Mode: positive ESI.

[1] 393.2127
280.131 7
263.103 16 C13H15N2O4+
246.077 15 C13H12NO4+
229.155 4 C11H21N2O3+
221.092 4 C11H13N2O3+
211.108 6 C10H15N2O3+
200.139 5 C9H18N3O2+
200.071 5 C12H10NO2+
183.113 18 C9H15N2O2+
166.086 12 C9H12NO2+
150.026 6
149.023 31 C8H5O3+
136.076 17 C8H10NO+
120.081 20 C8H10N+
86.097 100 C5H12N+
72.081 4 C4H10N+
70.066 6 C4H8N+
69.070 4
ID: Likely formula C19H28N4O5 ([M+H]+, ion C19H29N4O5+). tR 7.2 min.
Structure candidates for C19H28N4O5 [M+H]+, most likely first: Ile-Asn-Phe, CCC(C)C(N)C(=O)NC(CC(N)=O)C(=O)NC(Cc1ccccc1)C(=O)O (30%); Leu-Asn-Phe, CC(C)CC(N)C(=O)NC(CC(N)=O)C(=O)NC(Cc1ccccc1)C(=O)O (4%); something else (66%)

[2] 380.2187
367.922 4
221.128 4
188.147 4
187.144 100 C9H19N2O2+
187.108 7 C8H15N2O3+
185.098 31
157.083 5
120.081 6 C8H10N+
101.071 13 C4H9N2O+
86.097 18 C5H12N+
72.081 6 C4H10N+
70.066 8 C4H8N+
ID: Tentatively Thr-Ile-Phe, CCC(C)C(NC(=O)C(N)C(C)O)C(=O)NC(Cc1ccccc1)C(=O)O or a related isomer (C19H29N3O5, [M+H]+). Likely class: Polypeptides. tR 7.2 min.
Structure candidates for C19H29N3O5 [M+H]+, most likely first: Thr-Ile-Phe, CCC(C)C(NC(=O)C(N)C(C)O)C(=O)NC(Cc1ccccc1)C(=O)O (44%); Thr-Leu-Phe, CC(C)CC(NC(=O)C(N)C(C)O)C(=O)NC(Cc1ccccc1)C(=O)O (7%); something else (49%)

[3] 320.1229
303.136 33
285.135 8
274.118 10 C14H16N3O3+ (loss of CH2O2)
267.120 8
205.098 11 C11H13N2O2+
191.084 87
188.070 100 C11H10NO2+
184.096 7 C9H14NO3+
160.043 7
159.092 14 C10H11N2+
149.074 12
143.045 9 C5H7N2O3+
132.081 8 C9H10N+
120.048 12
114.055 57 C5H8NO2+
103.021 9
86.097 7 C5H12N+
70.029 8 C3H4NO+
ID: Tentatively aspartyltryptophan, NC(CC(=O)O)C(=O)NC(Cc1c[nH]c2ccccc12)C(=O)O or a related isomer (C15H17N3O5, [M+H]+). Likely class: Carboxylic acids and derivatives. tR 7.3 min.
Structure candidates for C15H17N3O5 [M+H]+, most likely first: aspartyltryptophan, NC(CC(=O)O)C(=O)NC(Cc1c[nH]c2ccccc12)C(=O)O (12%); NC(CC(=O)NC(Cc1c[nH]c2ccccc12)C(=O)O)C(=O)O (7%); something else (81%)

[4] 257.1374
257.134 5
221.081 6
217.038 17
208.114 6
193.086 7 C11H13O3+ (loss of C2H8O2)
193.049 7
175.075 7 C11H11O2+ (loss of C2H10O3)
165.091 41 C10H13O2+ (loss of C3H8O3)
163.075 26 C10H11O2+ (loss of C3H10O3)
150.064 5
149.059 86
137.059 100 C8H9O2+
133.064 65 C9H9O+
121.065 17 C8H9O+
105.070 25 C8H9+
95.050 5 C6H7O+
91.054 5 C7H7+
90.020 8
ID: Tentatively 2-[4-(3-Hydroxypropyl)-2-methoxyphenoxy]-1,3-propanediol, COc1cc(CCCO)ccc1OC(CO)CO (C13H20O5, [M+H]+). tR 7.3 min.
Structure candidates for C13H20O5 [M+H]+, most likely first: 2-[4-(3-Hydroxypropyl)-2-methoxyphenoxy]-1,3-propanediol, COc1cc(CCCO)ccc1OC(CO)CO (58%); something else (42%)

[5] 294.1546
157.049 100 C7H9O4+
129.018 13 C5H5O4+
115.039 19 C5H7O3+
101.060 3
ID: Likely Triethyl citrate, CCOC(=O)CC(O)(CC(=O)OCC)C(=O)OCC (C12H20O7, [M+NH4]+). Likely class: Carboxylic acids and derivatives. tR 7.3 min.
Structure candidates for C12H20O7 [M+NH4]+, most likely first: Triethyl citrate, CCOC(=O)CC(O)(CC(=O)OCC)C(=O)OCC (87%); something else (13%)

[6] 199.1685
153.090 10
135.945 5
135.080 8
128.951 7
125.096 14 C8H13O+ (loss of C4H10O)
121.101 7 C9H13+ (loss of C3H10O2)
114.972 6
111.117 50 C8H15+ (loss of C4H8O2)
107.086 8 C8H11+ (loss of C4H12O2)
106.992 5
96.961 6
95.086 6 C7H11+
93.070 6 C7H9+
83.086 7 C6H11+
81.070 5 C6H9+
74.097 21
69.070 100 C5H9+
55.055 6 C4H7+
ID: Likely formula C12H22O2 ([M+H]+, ion C12H23O2+). tR 7.3 min.

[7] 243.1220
225.077 10
207.101 17 C12H15O3+ (loss of 2 H2O)
197.012 11
189.091 12 C12H13O2+ (loss of 3 H2O)
179.107 16 C11H15O2+ (loss of CH2O2 + H2O)
171.080 42 C12H11O+ (loss of H8O4)
165.091 12 C10H13O2+ (loss of C2H6O3)
161.096 27 C11H13O+ (loss of CH6O4)
151.076 14 C9H11O2+ (loss of C3H8O3)
147.080 14 C10H11O+ (loss of C2H8O4)
141.091 35 C8H13O2+
133.100 11 C10H13+
133.064 100 C9H9O+
123.081 41 C8H11O+
121.101 10 C9H13+
105.070 12 C8H9+
95.086 12 C7H11+
79.055 11 C6H7+
ID: Ion formula probably C12H19O5+. tR 7.3 min.

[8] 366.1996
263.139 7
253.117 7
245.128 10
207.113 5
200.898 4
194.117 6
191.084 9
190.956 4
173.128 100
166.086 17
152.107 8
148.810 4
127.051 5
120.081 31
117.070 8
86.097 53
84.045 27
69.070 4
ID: Low-mass fragments fit 152.107 C9H14NO+, 120.081 C8H10N+, 117.070 C9H9+, 86.097 C5H12N+, 84.045 C4H6NO+. Candidate ion formulas, none certain: C18H28N3O5+, score 0.09. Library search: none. tR 7.3 min.

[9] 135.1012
107.086 4
107.049 4
95.049 4
89.060 21 C4H9O2+ (loss of C2H6O)
73.065 100 C4H9O+ (piece *CCOCC)
59.050 10 C3H7O+ (loss of C3H8O2)
ID: Likely 2-(2-Ethoxyethoxy)ethanol, CCOCCOCCO (C6H14O3, [M+H]+). Likely class: Organooxygen compounds. tR 7.3 min.
Structure candidates for C6H14O3 [M+H]+, most likely first: 2-(2-Ethoxyethoxy)ethanol, CCOCCOCCO (80%); something else (20%)

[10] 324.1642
307.126 7
289.127 12 C13H21O7+ (loss of H2O + NH3)
272.120 12
271.117 100 C13H19O6+ (loss of 2 H2O + NH3)
243.122 5 C12H19O5+ (loss of CH7NO3)
215.091 12 C10H15O5+
197.080 15 C10H13O4+
191.081 22
179.070 29 C10H11O3+
169.086 4
151.075 29 C9H11O2+
149.023 13 C8H5O3+
123.080 15 C8H11O+
ID: Tentatively the lipid MG 10:2;O4 (C13H22O8, [M+NH4]+). tR 7.3 min.

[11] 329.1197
329.119 63 precursor
314.100 3
257.081 13
177.127 4
149.023 18 C8H5O3+
143.115 3
138.894 3
131.961 4
114.091 3
98.984 100
91.055 31 C7H7+
70.066 4
ID: Tentatively the lipid MG 10:2;O4 (C13H22O8, [M+Na]+). Another ion of the same compound would help confirm this. tR 7.3 min.

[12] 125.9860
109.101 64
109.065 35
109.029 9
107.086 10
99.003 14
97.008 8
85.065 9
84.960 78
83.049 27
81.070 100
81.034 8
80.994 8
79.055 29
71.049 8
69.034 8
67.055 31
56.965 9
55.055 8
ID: No confident formula. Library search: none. tR 7.4 min.

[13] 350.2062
245.187 4
237.124 8 C12H17N2O3+
213.112 5 C11H17O4+
211.096 6 C11H15O4+
191.116 38
191.102 6 C7H15N2O4+
166.086 18 C9H12NO2+
157.133 54 C8H17N2O+
150.806 5
129.102 8 C6H13N2O+
124.071 4
120.081 94 C8H10N+
86.097 100 C5H12N+
78.043 4
70.066 7 C4H8N+
67.011 4
ID: Tentatively Ala-Phe-Ile, CCC(C)C(NC(=O)C(Cc1ccccc1)NC(=O)C(C)N)C(=O)O or a related isomer (C18H27N3O4, [M+H]+). tR 7.4 min.
Structure candidates for C18H27N3O4 [M+H]+, most likely first: Ala-Phe-Leu, CC(C)CC(NC(=O)C(Cc1ccccc1)NC(=O)C(C)N)C(=O)O (16%); Ala-Phe-Ile, CCC(C)C(NC(=O)C(Cc1ccccc1)NC(=O)C(C)N)C(=O)O (12%); something else (72%)

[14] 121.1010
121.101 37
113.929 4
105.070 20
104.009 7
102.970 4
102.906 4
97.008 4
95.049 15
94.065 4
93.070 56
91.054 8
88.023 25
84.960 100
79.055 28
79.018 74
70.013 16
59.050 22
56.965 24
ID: Composition C9H13+; not identified further. A better scan would help confirm this. Much of the strong signal is not assigned to this ion. tR 7.4 min.

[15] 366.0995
348.089 5 C17H18NO5S+ (loss of H2O)
253.118 5
210.022 8 C9H8NO3S+
208.115 4
207.112 34
199.075 4
192.066 4
173.128 36
166.086 23 C9H12NO2+
164.070 16 C9H10NO2+
149.079 4
148.075 100 C9H10NO+
136.075 3
122.060 4
120.080 25 C8H10N+
86.097 18 C5H12N+
84.044 8 C4H6NO+
70.065 4
ID: Ion formula probably C17H20NO6S+. tR 7.4 min.

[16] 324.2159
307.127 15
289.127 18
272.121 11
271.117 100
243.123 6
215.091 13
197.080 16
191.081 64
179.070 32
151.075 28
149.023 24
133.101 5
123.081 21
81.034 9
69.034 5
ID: Composition C18H30NO4+; not identified further. Much of the strong signal is not assigned to this ion. tR 7.4 min.

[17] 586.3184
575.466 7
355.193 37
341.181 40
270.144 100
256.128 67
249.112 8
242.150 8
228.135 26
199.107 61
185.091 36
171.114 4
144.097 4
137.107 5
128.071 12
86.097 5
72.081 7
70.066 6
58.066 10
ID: Low-mass fragments fit 128.071 C6H10NO2+, 86.097 C5H12N+, 72.081 C4H10N+, 70.066 C4H8N+, 58.066 C3H8N+. No confident formula. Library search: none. tR 7.4 min.

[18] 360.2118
243.134 4
243.065 3
202.127 5
201.123 100 C9H17N2O3+
183.112 6 C9H15N2O2+
163.075 13 C10H11O2+
156.102 3
86.097 28 C5H12N+
85.029 5 C4H5O2+
72.081 12 C4H10N+
70.066 5 C4H8N+
ID: Tentatively Leu-Asp-Ile, CCC(C)C(NC(=O)C(CC(=O)O)NC(=O)C(N)CC(C)C)C(=O)O or a related isomer (C16H29N3O6, [M+H]+). tR 7.4 min.

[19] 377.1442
377.144 52 precursor
359.135 6 C17H19N4O5+ (loss of H2O)
263.138 17 C14H19N2O3+
244.090 7
243.087 100
229.154 13
217.135 7
216.077 3
203.071 4 C12H11O3+
127.164 3
120.081 12 C8H10N+
104.053 3
99.044 6 C5H7O2+
86.097 22 C5H12N+
84.081 3
70.066 24 C4H8N+
69.034 5 C4H5O+
ID: Tentatively Riboflavin, Cc1cc2nc3c(=O)[nH]c(=O)nc-3n(CC(O)C(O)C(O)CO)c2cc1C (C17H20N4O6, [M+H]+). Likely class: Pteridines and derivatives. tR 7.4 min.
Structure candidates for C17H20N4O6 [M+H]+, most likely first: Riboflavin, Cc1cc2nc3c(=O)[nH]c(=O)nc-3n(CC(O)C(O)C(O)CO)c2cc1C (56%); Cc1cccc2c1nc1c(=O)n(C)c(=O)nc-1n2CC(O)C(O)C(O)CO (11%); Cc1cc2nc3[nH]c(=O)n(CC(O)C(O)C(O)CO)c(=O)c3nc2cc1C (11%); Cc1cc2nc(-c3nnco3)c(=O)n(CC(O)C(O)C(O)CO)c2cc1C (8%); something else (14%)

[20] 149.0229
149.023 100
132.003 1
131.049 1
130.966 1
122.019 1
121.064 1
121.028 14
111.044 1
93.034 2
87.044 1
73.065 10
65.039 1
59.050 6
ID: Composition C8H5O3+; not identified further. A better scan would help confirm this. tR 7.4 min.

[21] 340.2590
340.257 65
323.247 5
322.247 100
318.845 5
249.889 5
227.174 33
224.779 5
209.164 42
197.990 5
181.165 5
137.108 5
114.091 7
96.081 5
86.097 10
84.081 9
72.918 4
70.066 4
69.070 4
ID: Low-mass fragments fit 114.091 C6H12NO+, 96.081 C6H10N+, 86.097 C5H12N+, 84.081 C5H10N+. No confident formula. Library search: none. tR 7.4 min.

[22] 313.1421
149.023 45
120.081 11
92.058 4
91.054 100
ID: Low-mass fragments fit 120.081 C8H10N+, 91.054 C7H7+. No confident formula. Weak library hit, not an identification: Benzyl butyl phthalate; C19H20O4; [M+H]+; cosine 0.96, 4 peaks. tR 7.4 min.

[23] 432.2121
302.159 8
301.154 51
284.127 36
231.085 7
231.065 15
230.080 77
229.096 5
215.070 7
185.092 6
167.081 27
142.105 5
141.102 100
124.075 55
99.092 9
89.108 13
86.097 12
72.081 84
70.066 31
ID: Low-mass fragments fit 124.075 C7H10NO+, 99.092 C5H11N2+, 89.108 C4H13N2+, 86.097 C5H12N+, 72.081 C4H10N+, 70.066 C4H8N+. Candidate ion formulas, none certain: C22H30N3O6+, score 0.18. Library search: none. tR 7.5 min.

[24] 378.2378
244.092 6
243.087 28
231.117 4
219.150 4
185.164 70 C10H21N2O+
166.086 6 C9H12NO2+
157.083 4
120.080 40 C8H10N+
87.100 6
86.097 100 C5H12N+
72.081 45 C4H10N+
70.066 12 C4H8N+
ID: Tentatively Val-Ile-Phe, CCC(C)C(NC(=O)C(N)C(C)C)C(=O)NC(Cc1ccccc1)C(=O)O or a related isomer (C20H31N3O4, [M+H]+). tR 7.5 min.

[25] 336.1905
283.117 4
207.084 4
177.103 5 C10H13N2O+
166.086 27 C9H12NO2+
151.075 4
149.023 5 C8H5O3+
143.118 100 C7H15N2O+
126.076 3
120.081 58 C8H10N+
114.092 5 C6H12NO+
87.967 3
87.100 3
86.097 75 C5H12N+
70.066 4
ID: Tentatively Gly-Leu-Phe, CC(C)CC(NC(=O)CN)C(=O)NC(Cc1ccccc1)C(=O)O or a related isomer (C17H25N3O4, [M+H]+). tR 7.5 min.
Structure candidates for C17H25N3O4 [M+H]+, most likely first: Gly-Leu-Phe, CC(C)CC(NC(=O)CN)C(=O)NC(Cc1ccccc1)C(=O)O (29%); Gly-Phe-Leu, CC(C)CC(NC(=O)C(Cc1ccccc1)NC(=O)CN)C(=O)O (5%); Gly-Phe-Ile, CCC(C)C(NC(=O)C(Cc1ccccc1)NC(=O)CN)C(=O)O (5%); Gly-Ile-Phe, CCC(C)C(NC(=O)CN)C(=O)NC(Cc1ccccc1)C(=O)O (5%); something else (56%)

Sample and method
Organisms in the study include: Bacteria, Fungi
Acquired on: Q Exactive Plus
Material: building material coupon swab
Setting: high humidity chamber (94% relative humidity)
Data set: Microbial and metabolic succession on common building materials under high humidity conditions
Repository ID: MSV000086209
